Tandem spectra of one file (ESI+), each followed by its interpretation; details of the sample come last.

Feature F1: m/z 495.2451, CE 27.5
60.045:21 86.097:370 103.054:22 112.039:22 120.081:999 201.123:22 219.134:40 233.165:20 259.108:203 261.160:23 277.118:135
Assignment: C23H35N4O8+; most likely C23H34N4O8 as [M+H]+. No structure assigned. (p = 0.88).
Fragment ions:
  m/z 86.097 C5H12N+
  m/z 120.081 C8H10N+
  m/z 219.134 C9H19N2O4+
  m/z 259.108 C14H15N2O3+
  m/z 277.118 C14H17N2O4+

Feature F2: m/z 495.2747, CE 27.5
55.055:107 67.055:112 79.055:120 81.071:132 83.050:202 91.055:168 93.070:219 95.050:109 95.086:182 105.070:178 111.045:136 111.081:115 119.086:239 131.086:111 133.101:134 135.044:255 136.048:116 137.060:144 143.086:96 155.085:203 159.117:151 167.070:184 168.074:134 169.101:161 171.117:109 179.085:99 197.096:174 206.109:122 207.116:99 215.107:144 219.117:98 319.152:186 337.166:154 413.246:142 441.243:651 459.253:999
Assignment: Best ion formula, uncertain: C30H39O6+. (p = 0.72).
Fragment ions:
  m/z 55.055 C4H7+
  m/z 67.055 C5H7+
  m/z 79.055 C6H7+
  m/z 81.071 C6H9+
  m/z 83.050 C5H7O+
  m/z 91.055 C7H7+
  m/z 93.070 C7H9+
  m/z 95.050 C6H7O+
  m/z 95.086 C7H11+
  m/z 105.070 C8H9+
  m/z 111.045 C6H7O2+
  m/z 111.081 C7H11O+
  m/z 119.086 C9H11+
  m/z 131.086 C10H11+
  m/z 133.101 C10H13+
  m/z 135.044 C8H7O2+
  m/z 137.060 C8H9O2+
  m/z 143.086 C11H11+
  m/z 155.085 C12H11+
  m/z 159.117 C12H15+
  m/z 167.070 C9H11O3+
  m/z 169.101 C13H13+
  m/z 171.117 C13H15+
  m/z 179.085 C14H11+
  m/z 197.096 C14H13O+
  m/z 206.109 C16H14+•
  m/z 215.107 C14H15O2+
  m/z 219.117 C17H15+
  m/z 337.166 C18H25O6+
  m/z 441.243 C30H33O3+
  m/z 459.253 C30H35O4+
Candidates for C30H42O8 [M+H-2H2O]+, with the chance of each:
  Proscillaridin, CC1OC(OC2C=C3CCC4C(CCC5(C)C(c6ccc(=O)oc6)CCC45O)C3(C)CC2)C(O)C(O)C1O 0.10
  not listed 0.90

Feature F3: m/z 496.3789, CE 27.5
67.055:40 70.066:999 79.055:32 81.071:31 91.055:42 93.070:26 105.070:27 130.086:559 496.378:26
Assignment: Best ion formula, uncertain: C32H50NO3+. (p = 0.85).
Fragment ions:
  m/z 67.055 C5H7+
  m/z 70.066 C4H8N+
  m/z 91.055 C7H7+
  m/z 130.086 C6H12NO2+
  m/z 496.378 precursor

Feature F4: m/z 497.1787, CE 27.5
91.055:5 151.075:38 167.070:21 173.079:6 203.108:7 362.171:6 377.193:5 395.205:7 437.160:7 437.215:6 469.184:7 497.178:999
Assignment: Best ion formula, uncertain: C25H30NaO9+. (p = 0.57).
Fragment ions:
  m/z 91.055 C7H7+
  m/z 151.075 C9H11O2+
  m/z 167.070 C9H11O3+
  m/z 173.079 C6H14NaO4+
  m/z 203.108 C13H15O2+
  m/z 437.160 C25H25O7+
  m/z 469.184 C24H30NaO8+
  m/z 497.178 precursor

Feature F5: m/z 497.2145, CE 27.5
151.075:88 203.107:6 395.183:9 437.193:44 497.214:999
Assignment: [M+Na]+ of C26H34O8; best candidate, uncertain: COc1ccc(CC(COC(C)=O)C(COC(C)=O)Cc2ccc(OC)c(OC)c2)cc1OC. (p = 0.57).
Fragment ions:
  m/z 151.075 C9H11O2+
  m/z 203.107 C13H15O2+
  m/z 395.183 C22H28NaO5+
  m/z 437.193 C24H30NaO6+
  m/z 497.214 precursor
Candidates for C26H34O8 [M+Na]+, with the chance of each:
  COc1ccc(CC(COC(C)=O)C(COC(C)=O)Cc2ccc(OC)c(OC)c2)cc1OC 0.57
  not listed 0.43

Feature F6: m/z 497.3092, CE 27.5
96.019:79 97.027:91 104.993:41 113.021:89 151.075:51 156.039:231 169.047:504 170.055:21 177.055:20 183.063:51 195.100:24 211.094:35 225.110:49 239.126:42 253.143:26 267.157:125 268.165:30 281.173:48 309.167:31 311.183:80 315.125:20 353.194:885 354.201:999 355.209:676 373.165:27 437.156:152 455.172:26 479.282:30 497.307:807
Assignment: Formula candidates: C25H46NaO8+, score 0.10. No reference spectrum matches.

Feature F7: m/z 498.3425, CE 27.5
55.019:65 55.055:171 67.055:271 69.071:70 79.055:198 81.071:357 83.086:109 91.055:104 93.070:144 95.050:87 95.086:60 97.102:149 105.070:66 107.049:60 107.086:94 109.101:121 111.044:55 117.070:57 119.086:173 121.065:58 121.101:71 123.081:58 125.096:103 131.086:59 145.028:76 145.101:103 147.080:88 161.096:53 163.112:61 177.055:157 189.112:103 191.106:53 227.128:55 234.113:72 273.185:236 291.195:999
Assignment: C27H48NO7+; most likely C27H44O7 as [M+NH4]+. No structure assigned. (p = 0.82).
Fragment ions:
  m/z 55.019 C3H3O+
  m/z 55.055 C4H7+
  m/z 67.055 C5H7+
  m/z 69.071 C5H9+
  m/z 79.055 C6H7+
  m/z 81.071 C6H9+
  m/z 83.086 C6H11+
  m/z 91.055 C7H7+
  m/z 93.070 C7H9+
  m/z 95.050 C6H7O+
  m/z 95.086 C7H11+
  m/z 97.102 C7H13+
  m/z 105.070 C8H9+
  m/z 107.049 C7H7O+
  m/z 107.086 C8H11+
  m/z 109.101 C8H13+
  m/z 111.044 C6H7O2+
  m/z 117.070 C9H9+
  m/z 119.086 C9H11+
  m/z 121.065 C8H9O+
  m/z 121.101 C9H13+
  m/z 123.081 C8H11O+
  m/z 125.096 C8H13O+
  m/z 131.086 C10H11+
  m/z 145.028 C9H5O2+
  m/z 145.101 C11H13+
  m/z 147.080 C10H11O+
  m/z 161.096 C11H13O+
  m/z 163.112 C11H15O+
  m/z 177.055 C10H9O3+
  m/z 189.112 C9H17O4+
  m/z 191.106 C12H15O2+
  m/z 227.128 C12H19O4+
  m/z 234.113 C13H16NO3+
  m/z 273.185 C18H25O2+
  m/z 291.195 C18H27O3+

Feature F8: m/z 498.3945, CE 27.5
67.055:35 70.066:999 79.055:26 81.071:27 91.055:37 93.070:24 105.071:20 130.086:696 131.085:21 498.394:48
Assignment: Best ion formula, uncertain: C32H52NO3+. (p = 0.80).
Fragment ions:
  m/z 70.066 C4H8N+
  m/z 130.086 C6H12NO2+
  m/z 498.394 precursor

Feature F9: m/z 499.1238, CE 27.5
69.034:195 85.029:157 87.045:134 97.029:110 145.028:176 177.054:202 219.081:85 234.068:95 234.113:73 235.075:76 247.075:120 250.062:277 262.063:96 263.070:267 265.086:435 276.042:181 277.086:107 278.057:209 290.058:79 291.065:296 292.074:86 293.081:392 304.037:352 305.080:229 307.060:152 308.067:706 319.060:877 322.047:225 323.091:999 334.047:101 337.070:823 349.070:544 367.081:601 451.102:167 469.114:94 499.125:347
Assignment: Tentatively COc1cc2c(OC3OCC(O)(CO)C3O)c3c(c(-c4ccc5c(c4)OCO5)c2cc1O)C(=O)OC3 or a related isomer (C25H22O11, [M+H]+). (p = 0.51).
Fragment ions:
  m/z 69.034 C4H5O+
  m/z 85.029 C4H5O2+
  m/z 87.045 C4H7O2+
  m/z 97.029 C5H5O2+
  m/z 145.028 C9H5O2+
  m/z 177.054 C10H9O3+
  m/z 219.081 C16H11O+
  m/z 235.075 C16H11O2+
  m/z 247.075 C17H11O2+
  m/z 250.062 C16H10O3+•
  m/z 263.070 C17H11O3+
  m/z 265.086 C17H13O3+
  m/z 277.086 C18H13O3+
  m/z 278.057 C17H10O4+•
  m/z 291.065 C18H11O4+
  m/z 293.081 C18H13O4+
  m/z 307.060 C18H11O5+
  m/z 308.067 C18H12O5+•
  m/z 319.060 C19H11O5+
  m/z 322.047 C18H10O6+•
  m/z 323.091 C19H15O5+
  m/z 334.047 C19H10O6+•
  m/z 337.070 C19H13O6+
  m/z 349.070 C20H13O6+
  m/z 367.081 C20H15O7+
  m/z 451.102 C24H19O9+
  m/z 469.114 C24H21O10+
  m/z 499.125 precursor
Candidates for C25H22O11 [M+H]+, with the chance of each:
  COc1cc2c(OC3OCC(O)(CO)C3O)c3c(c(-c4ccc5c(c4)OCO5)c2cc1O)C(=O)OC3 0.16
  not listed 0.84

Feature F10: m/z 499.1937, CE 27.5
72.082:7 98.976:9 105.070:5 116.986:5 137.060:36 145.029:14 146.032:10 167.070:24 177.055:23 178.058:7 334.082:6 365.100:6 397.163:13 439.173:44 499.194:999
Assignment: Best ion formula, uncertain: C25H32NaO9+. (p = 0.83).
Fragment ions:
  m/z 105.070 C8H9+
  m/z 137.060 C8H9O2+
  m/z 145.029 C9H5O2+
  m/z 167.070 C9H11O3+
  m/z 177.055 C10H9O3+
  m/z 365.100 C19H18NaO6+
  m/z 397.163 C21H26NaO6+
  m/z 439.173 C23H28NaO7+
  m/z 499.194 precursor
Candidates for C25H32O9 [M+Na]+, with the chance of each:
  COc1cc(CCC(CC(CCc2ccc(O)c(O)c2)OC(C)=O)OC(C)=O)cc(OC)c1O 0.16
  COc1cc(CCC(CC(CCc2cc(O)c(O)c(OC)c2)OC(C)=O)OC(C)=O)ccc1O 0.15
  COc1cc(CCC(CC(OC(C)=O)C(O)Cc2ccc(O)c(OC)c2)OC(C)=O)ccc1O (in silico) 0.04
  COc1cc(CCC(CC(CC(O)c2ccc(O)c(OC)c2)OC(C)=O)OC(C)=O)ccc1O (in silico) 0.03
  not listed 0.62

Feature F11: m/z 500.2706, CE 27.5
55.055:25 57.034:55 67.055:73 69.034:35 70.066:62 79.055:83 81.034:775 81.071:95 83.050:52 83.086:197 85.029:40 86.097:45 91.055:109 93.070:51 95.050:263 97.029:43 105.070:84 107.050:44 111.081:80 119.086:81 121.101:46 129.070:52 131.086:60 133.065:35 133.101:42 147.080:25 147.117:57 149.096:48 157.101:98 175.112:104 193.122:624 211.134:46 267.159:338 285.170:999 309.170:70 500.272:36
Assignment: C21H42NO12+; most likely C21H38O12 as [M+NH4]+. No structure assigned. (p = 0.92).
Fragment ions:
  m/z 57.034 C3H5O+
  m/z 67.055 C5H7+
  m/z 79.055 C6H7+
  m/z 81.034 C5H5O+
  m/z 81.071 C6H9+
  m/z 83.050 C5H7O+
  m/z 83.086 C6H11+
  m/z 85.029 C4H5O2+
  m/z 91.055 C7H7+
  m/z 93.070 C7H9+
  m/z 95.050 C6H7O+
  m/z 97.029 C5H5O2+
  m/z 105.070 C8H9+
  m/z 107.050 C7H7O+
  m/z 111.081 C7H11O+
  m/z 119.086 C9H11+
  m/z 121.101 C9H13+
  m/z 129.070 C10H9+
  m/z 131.086 C10H11+
  m/z 133.101 C10H13+
  m/z 147.117 C11H15+
  m/z 149.096 C10H13O+
  m/z 157.101 C12H13+
  m/z 175.112 C12H15O+
  m/z 193.122 C12H17O2+
  m/z 211.134 C12H19O3+
  m/z 267.159 C15H23O4+
  m/z 500.272 precursor

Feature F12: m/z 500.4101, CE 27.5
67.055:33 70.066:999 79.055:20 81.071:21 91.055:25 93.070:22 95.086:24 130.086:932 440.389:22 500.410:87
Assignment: Best ion formula, uncertain: C32H54NO3+. (p = 0.90).
Fragment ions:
  m/z 70.066 C4H8N+
  m/z 130.086 C6H12NO2+
  m/z 500.410 precursor

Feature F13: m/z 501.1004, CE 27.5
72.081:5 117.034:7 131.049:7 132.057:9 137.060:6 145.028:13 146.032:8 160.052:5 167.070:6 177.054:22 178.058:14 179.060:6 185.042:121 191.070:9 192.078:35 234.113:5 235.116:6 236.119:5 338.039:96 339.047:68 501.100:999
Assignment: Tentatively Isorhamnetin-3-O-glucoside, COc1cc(-c2oc3cc(O)cc(O)c3c(=O)c2OC2OC(CO)C(O)C(O)C2O)ccc1O or a related isomer (C22H22O12, [M+Na]+). Class: Flavonoids. (p = 0.61).
Fragment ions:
  m/z 117.034 C8H5O+
  m/z 131.049 C9H7O+
  m/z 137.060 C8H9O2+
  m/z 145.028 C9H5O2+
  m/z 167.070 C9H11O3+
  m/z 177.054 C10H9O3+
  m/z 185.042 C6H10NaO5+
  m/z 191.070 C11H11O3+
  m/z 192.078 C11H12O3+•
  m/z 338.039 C16H11NaO7+•
  m/z 339.047 C16H12NaO7+
  m/z 501.100 precursor
Candidates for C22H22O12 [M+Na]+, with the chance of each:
  Isorhamnetin-3-O-glucoside, COc1cc(-c2oc3cc(O)cc(O)c3c(=O)c2OC2OC(CO)C(O)C(O)C2O)ccc1O 0.61
  Rhamnetin 3-galactoside, COc1cc(O)c2c(=O)c(OC3OC(CO)C(O)C(O)C3O)c(-c3ccc(O)c(O)c3)oc2c1 0.20
  not listed 0.19

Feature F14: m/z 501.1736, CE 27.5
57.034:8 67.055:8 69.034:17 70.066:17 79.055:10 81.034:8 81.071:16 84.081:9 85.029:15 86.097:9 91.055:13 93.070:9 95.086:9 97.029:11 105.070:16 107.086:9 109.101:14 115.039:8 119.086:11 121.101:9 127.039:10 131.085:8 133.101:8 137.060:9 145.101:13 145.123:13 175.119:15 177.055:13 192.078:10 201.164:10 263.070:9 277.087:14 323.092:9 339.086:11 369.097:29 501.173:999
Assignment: By mass alone: 145.123 C8H17O2+, 145.101 C11H13+, 137.060 C8H9O2+, 133.101 C10H13+, 131.085 C10H11+, 127.039 C6H7O3+, 121.101 C9H13+, 119.086 C9H11+, 115.039 C5H7O3+, 109.101 C8H13+, 107.086 C8H11+, 105.070 C8H9+, 95.086 C7H11+, 93.070 C7H9+, 91.055 C7H7+, 86.097 C5H12N+, 84.081 C5H10N+, 81.034 C5H5O+. Often a marker: 91.055 (benzyl or tropylium), 86.097 (leucine or isoleucine immonium), 84.081 (lysine or pipecolate immonium); isomers are possible. No formula scored well. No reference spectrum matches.

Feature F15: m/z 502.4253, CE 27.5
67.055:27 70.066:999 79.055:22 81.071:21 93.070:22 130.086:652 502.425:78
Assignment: Best ion formula, uncertain: C32H56NO3+. (p = 0.61).
Fragment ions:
  m/z 70.066 C4H8N+
  m/z 130.086 C6H12NO2+
  m/z 502.425 precursor

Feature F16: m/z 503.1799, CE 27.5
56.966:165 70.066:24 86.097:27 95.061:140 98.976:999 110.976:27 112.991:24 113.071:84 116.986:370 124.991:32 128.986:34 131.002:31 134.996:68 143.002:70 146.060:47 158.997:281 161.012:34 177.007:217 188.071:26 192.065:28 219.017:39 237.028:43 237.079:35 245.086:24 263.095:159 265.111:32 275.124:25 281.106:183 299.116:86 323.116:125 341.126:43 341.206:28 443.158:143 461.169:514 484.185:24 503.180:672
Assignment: Precursor loses C2H2O to 461.169, C2H4O2 to 443.158, C6H12O6 to 323.116. By mass alone: 113.071 C5H9N2O+, 95.061 C5H7N2+. No formula scored well. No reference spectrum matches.

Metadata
Study organism: Rostellularia procumbens
MS platform: Q Exactive
Project: Reference metabolome of Rostellularia procumbens, several tissues, redundant spectra removed
